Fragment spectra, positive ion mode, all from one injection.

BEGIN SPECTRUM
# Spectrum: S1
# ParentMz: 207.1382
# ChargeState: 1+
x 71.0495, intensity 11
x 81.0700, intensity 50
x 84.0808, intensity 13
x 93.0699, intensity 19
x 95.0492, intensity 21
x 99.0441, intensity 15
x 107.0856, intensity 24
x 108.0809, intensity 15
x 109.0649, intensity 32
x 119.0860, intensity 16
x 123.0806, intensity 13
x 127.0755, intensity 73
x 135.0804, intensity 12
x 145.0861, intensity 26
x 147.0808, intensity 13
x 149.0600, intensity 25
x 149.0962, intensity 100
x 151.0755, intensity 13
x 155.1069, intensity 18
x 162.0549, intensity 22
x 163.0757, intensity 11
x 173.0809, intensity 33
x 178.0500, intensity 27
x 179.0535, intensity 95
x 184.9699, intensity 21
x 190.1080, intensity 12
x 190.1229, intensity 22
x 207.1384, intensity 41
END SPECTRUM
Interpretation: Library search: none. No confident formula. Mass differences fit C4H8 to 151.0755. Small ions: 149.0962 C10H13O+, 127.0755 C7H11O2+, 109.0649 C7H9O+, 107.0856 C8H11+, 81.0700 C6H9+. tR 1.5 min.

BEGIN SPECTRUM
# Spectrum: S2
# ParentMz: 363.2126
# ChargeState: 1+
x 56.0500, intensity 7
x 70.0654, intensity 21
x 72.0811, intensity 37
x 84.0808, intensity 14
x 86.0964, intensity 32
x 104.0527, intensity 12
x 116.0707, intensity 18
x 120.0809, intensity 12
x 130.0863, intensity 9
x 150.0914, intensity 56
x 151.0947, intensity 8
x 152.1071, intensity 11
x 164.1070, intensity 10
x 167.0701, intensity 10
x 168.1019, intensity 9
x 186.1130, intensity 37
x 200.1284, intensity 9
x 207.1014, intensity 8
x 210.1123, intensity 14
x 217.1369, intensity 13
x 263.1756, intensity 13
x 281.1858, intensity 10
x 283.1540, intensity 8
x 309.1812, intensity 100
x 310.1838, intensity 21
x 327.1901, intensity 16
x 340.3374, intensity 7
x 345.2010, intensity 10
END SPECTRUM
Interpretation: Peaks explained: 309.1812 C16H25N2O4+, 150.0914 C9H12NO+, 72.0811 C4H10N+. Likely formula C16H30N2O7 ([M+H]+, ion C16H31N2O7+). tR 1.5 min.

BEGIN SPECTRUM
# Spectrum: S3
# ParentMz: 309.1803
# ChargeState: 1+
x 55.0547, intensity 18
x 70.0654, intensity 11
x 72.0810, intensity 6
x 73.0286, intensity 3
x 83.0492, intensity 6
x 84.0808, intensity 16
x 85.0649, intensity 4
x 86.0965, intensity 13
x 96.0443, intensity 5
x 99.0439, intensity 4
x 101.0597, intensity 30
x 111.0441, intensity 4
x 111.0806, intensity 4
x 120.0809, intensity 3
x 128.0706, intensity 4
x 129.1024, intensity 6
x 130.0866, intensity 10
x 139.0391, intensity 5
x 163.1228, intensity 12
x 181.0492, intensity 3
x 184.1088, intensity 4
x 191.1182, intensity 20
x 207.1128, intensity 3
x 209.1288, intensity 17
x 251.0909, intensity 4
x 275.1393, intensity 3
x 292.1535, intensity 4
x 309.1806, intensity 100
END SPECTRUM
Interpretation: Tentative composition C16H25N2O4+. A better scan would help confirm this. tR 1.5 min.

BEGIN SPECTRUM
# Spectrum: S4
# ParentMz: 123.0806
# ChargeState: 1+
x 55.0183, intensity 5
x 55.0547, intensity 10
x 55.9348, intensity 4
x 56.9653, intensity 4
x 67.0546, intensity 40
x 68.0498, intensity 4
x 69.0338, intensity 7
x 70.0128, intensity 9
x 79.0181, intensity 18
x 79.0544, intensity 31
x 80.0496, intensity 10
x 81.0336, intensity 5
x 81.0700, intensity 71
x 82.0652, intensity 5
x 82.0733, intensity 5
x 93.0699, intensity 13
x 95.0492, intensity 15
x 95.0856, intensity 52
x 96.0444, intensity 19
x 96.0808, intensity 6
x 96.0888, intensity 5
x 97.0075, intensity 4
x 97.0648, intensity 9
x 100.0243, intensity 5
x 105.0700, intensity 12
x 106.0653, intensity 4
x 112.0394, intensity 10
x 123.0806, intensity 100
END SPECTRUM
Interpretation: Peaks explained: 95.0856 C7H11+, 81.0700 C6H9+, 79.0544 C6H7+, 67.0546 C5H7+. Likely formula C8H10O ([M+H]+, ion C8H11O+). tR 1.5 min.

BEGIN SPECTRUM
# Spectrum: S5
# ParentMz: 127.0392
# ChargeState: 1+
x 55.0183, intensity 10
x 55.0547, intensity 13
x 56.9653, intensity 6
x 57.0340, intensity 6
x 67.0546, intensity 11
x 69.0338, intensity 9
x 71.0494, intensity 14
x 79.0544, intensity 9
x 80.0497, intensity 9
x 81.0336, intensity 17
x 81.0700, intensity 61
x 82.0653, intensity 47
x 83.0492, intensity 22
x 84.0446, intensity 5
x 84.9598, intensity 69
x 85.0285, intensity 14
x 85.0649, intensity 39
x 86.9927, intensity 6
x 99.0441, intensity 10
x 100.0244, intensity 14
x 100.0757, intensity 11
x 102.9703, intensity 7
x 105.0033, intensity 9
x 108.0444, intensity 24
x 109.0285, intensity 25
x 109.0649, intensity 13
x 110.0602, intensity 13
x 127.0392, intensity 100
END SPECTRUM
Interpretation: Tentative composition C6H7O3+. A better scan would help confirm this. Much of the strong signal is not assigned to this ion. tR 1.6 min.

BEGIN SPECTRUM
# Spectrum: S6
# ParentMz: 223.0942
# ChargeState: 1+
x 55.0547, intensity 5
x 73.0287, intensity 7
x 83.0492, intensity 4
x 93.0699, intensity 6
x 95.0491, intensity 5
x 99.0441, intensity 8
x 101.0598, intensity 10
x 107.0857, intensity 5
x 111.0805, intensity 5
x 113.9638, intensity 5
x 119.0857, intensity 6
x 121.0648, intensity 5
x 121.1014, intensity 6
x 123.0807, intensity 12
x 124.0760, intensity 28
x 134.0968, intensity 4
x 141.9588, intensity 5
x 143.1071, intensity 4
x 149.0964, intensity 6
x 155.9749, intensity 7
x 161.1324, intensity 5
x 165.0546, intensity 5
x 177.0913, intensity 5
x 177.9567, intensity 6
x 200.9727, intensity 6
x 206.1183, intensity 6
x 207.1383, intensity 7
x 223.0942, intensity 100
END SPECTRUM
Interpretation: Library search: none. No confident formula. Small ions: 123.0807 C8H11O+, 101.0598 C5H9O2+, 99.0441 C5H7O2+, 93.0699 C7H9+, 73.0287 C3H5O2+. tR 1.6 min.

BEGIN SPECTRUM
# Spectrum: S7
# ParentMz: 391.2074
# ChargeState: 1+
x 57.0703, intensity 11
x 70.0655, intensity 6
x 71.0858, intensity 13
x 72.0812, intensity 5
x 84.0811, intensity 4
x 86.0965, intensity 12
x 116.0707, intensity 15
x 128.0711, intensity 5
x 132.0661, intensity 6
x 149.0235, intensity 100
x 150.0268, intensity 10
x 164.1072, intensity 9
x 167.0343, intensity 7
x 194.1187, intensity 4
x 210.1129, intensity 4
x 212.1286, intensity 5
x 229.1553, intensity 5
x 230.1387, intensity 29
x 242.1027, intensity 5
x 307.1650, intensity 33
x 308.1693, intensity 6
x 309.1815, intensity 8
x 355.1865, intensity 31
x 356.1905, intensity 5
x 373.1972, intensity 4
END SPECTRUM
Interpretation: Likely formula C17H30N2O8 ([M+H]+, ion C17H31N2O8+). Likely class: Carboxylic acids and derivatives. A better scan would help confirm this. tR 1.6 min.
Candidates for C17H30N2O8 [M+H]+, with the chance of each: CC(C)CC(NCC(=O)C(O)C(O)C(O)CO)C(=O)N1CCCC1C(=O)O (in silico): 12% | none of these: 88%

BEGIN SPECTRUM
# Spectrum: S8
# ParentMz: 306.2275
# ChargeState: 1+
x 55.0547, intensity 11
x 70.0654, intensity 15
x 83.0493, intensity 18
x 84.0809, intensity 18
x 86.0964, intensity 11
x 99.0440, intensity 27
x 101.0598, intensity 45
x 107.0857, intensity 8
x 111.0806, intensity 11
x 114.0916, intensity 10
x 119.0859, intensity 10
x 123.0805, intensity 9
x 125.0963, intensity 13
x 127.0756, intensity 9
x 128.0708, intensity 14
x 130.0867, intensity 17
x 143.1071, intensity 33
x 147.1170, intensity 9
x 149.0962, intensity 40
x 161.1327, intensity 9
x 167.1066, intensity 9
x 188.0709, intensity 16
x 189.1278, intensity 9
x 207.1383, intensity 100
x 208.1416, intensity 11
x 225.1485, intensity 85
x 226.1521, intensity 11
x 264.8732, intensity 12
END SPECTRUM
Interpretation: Fragments: 225.1485 C13H21O3+, 207.1383 C13H19O2+, 149.0962 C10H13O+, 143.1071 C8H15O2+, 101.0598 C5H9O2+, 99.0440 C5H7O2+. Likely formula C15H28O5 ([M+NH4]+, ion C15H32NO5+). tR 1.6 min.

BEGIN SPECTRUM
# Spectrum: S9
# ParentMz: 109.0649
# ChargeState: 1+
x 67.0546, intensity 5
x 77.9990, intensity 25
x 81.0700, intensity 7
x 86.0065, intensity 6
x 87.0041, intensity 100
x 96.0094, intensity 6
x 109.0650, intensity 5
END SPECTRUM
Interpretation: Tentative composition C7H9O+. Possibly formed in the source. Much of the strong signal is not assigned to this ion. tR 1.7 min.

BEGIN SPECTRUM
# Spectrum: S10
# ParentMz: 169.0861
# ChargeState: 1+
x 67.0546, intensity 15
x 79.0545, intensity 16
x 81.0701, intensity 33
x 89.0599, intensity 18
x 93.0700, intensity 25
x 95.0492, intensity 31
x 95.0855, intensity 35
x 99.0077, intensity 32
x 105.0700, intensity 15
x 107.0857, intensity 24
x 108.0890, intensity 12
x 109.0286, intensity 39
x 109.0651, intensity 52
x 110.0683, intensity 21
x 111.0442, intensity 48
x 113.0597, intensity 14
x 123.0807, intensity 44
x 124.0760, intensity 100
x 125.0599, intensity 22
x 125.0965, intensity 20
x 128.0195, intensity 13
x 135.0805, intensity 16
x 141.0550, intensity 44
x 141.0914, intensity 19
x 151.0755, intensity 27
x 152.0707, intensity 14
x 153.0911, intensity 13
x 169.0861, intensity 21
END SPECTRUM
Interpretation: Fragment formulas: 141.0550 C7H9O3+, 123.0807 C8H11O+, 111.0442 C6H7O2+, 109.0651 C7H9O+. Likely formula C9H12O3 ([M+H]+, ion C9H13O3+). tR 1.7 min.

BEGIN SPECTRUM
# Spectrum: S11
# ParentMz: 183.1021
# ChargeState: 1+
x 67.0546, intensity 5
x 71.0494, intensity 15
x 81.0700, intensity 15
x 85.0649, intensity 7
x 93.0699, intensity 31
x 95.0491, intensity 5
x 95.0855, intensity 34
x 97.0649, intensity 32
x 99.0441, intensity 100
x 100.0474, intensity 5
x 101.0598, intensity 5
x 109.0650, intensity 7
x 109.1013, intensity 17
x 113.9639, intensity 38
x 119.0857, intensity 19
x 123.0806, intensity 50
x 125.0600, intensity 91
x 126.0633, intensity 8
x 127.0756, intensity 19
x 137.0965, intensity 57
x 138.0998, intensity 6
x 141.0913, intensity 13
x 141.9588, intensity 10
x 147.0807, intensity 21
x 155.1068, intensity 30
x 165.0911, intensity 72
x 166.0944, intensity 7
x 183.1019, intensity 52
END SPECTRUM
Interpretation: Main product ions: 165.0911 C10H13O2+, 137.0965 C9H13O+, 125.0600 C7H9O2+, 99.0441 C5H7O2+. Likely formula C10H14O3 ([M+H]+, ion C10H15O3+). tR 1.7 min.

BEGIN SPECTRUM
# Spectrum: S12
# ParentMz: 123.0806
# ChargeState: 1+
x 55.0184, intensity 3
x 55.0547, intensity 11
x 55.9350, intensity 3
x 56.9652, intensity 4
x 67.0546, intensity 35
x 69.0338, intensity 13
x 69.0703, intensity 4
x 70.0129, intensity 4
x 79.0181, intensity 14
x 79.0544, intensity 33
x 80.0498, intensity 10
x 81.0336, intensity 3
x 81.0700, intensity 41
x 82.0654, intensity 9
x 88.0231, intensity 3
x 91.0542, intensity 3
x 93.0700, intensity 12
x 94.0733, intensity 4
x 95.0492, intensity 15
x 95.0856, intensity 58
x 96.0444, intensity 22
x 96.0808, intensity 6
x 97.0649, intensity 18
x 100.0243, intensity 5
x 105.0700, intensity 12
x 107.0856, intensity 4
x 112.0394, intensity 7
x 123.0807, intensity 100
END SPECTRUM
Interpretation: Main product ions: 95.0856 C7H11+, 81.0700 C6H9+, 67.0546 C5H7+. Likely formula C8H10O ([M+H]+, ion C8H11O+). tR 1.7 min.

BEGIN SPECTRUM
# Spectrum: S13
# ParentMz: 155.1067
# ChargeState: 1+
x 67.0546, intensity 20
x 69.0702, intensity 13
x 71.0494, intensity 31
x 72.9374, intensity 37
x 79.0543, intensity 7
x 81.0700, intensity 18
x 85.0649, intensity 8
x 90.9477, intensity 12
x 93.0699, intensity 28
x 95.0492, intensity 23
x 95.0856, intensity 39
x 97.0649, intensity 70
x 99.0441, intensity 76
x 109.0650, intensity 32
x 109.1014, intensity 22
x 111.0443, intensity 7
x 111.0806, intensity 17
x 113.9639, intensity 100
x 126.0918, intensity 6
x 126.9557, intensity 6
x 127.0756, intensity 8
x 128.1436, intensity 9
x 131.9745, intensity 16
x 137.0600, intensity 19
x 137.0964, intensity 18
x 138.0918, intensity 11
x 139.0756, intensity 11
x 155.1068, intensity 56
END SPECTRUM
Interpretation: Main product ions: 99.0441 C5H7O2+, 97.0649 C6H9O+, 95.0856 C7H11+. Likely formula C9H14O2 ([M+H]+, ion C9H15O2+). tR 1.7 min.

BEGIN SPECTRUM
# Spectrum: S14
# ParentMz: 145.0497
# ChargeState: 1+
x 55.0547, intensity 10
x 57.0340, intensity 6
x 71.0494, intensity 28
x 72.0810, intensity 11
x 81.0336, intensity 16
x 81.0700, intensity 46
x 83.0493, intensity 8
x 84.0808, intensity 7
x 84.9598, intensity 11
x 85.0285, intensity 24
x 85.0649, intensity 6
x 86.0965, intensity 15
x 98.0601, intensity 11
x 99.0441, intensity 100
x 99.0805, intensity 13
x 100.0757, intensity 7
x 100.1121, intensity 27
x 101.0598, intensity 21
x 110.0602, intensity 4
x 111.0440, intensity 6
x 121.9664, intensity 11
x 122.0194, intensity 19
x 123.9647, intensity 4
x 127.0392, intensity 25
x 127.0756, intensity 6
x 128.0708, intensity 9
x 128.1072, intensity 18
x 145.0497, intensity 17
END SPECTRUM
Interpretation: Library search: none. No confident formula. Mass differences fit H2O to 127.0392, CH2O2 to 99.0441, C2H4O2 to 85.0285, C2H2O3 to 71.0494. Small ions: 127.0392 C6H7O3+, 101.0598 C5H9O2+, 99.0441 C5H7O2+, 85.0285 C4H5O2+, 71.0494 C4H7O+. tR 1.7 min.

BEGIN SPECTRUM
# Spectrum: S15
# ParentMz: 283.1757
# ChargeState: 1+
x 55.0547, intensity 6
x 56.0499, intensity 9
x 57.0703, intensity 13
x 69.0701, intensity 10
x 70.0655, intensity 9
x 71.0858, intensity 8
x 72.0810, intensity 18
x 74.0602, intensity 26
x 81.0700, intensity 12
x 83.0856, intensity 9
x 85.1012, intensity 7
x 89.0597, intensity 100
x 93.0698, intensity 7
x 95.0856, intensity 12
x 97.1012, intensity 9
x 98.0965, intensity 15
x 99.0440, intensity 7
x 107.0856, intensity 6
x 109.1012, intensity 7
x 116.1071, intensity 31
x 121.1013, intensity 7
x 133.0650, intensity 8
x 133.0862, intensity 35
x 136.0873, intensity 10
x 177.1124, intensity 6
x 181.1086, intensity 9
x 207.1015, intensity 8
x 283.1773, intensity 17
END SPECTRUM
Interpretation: Fragment formulas: 133.0862 C6H13O3+, 89.0597 C4H9O2+, 57.0703 C4H9+. [M+H]+ of C12H26O7; a weak lead is Hexaethylene glycol, OCCOCCOCCOCCOCCOCCO or something close to it. tR 1.8 min.
Candidates for C12H26O7 [M+H]+, with the chance of each: Hexaethylene glycol, OCCOCCOCCOCCOCCOCCO: 31% | none of these: 69%

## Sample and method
Organism: Homo sapiens
Instrument: Q Exactive
Study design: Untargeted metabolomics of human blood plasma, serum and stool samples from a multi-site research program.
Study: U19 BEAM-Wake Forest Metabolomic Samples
Tags: Serum, Plasma, Fecal
